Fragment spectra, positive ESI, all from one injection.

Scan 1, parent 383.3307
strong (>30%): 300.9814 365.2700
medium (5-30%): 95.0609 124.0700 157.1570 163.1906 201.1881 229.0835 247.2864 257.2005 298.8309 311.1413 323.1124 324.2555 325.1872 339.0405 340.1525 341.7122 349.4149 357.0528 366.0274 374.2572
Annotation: Fragments with one fitting formula: 95.0609 C5H7N2+. It comes off at 23 s.

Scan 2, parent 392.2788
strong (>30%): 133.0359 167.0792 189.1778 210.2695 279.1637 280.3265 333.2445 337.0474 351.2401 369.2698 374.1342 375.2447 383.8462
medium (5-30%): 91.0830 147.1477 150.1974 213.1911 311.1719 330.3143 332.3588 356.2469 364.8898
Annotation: Tentative composition C23H38NO4+. Some main peaks are unassigned, so the spectrum may be mixed. It comes off at 244 s.

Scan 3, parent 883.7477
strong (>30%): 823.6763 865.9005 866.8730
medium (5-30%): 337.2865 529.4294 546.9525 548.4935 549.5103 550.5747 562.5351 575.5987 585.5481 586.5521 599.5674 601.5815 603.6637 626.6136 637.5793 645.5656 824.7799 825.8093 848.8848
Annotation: Tentative composition C55H99N2O6+. Another ion of the same compound would help confirm this. It comes off at 1570 s.

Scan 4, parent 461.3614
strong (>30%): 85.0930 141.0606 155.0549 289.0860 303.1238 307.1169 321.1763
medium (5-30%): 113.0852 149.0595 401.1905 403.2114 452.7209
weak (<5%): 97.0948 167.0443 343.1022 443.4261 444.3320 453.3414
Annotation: Tentative composition C29H49O4+. Another ion of the same compound would help confirm this. Some main peaks are unassigned, so the spectrum may be mixed. It comes off at 1742 s.

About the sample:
Organism: Homo sapiens
Acquired on: LTQ Velos ETD
Sample: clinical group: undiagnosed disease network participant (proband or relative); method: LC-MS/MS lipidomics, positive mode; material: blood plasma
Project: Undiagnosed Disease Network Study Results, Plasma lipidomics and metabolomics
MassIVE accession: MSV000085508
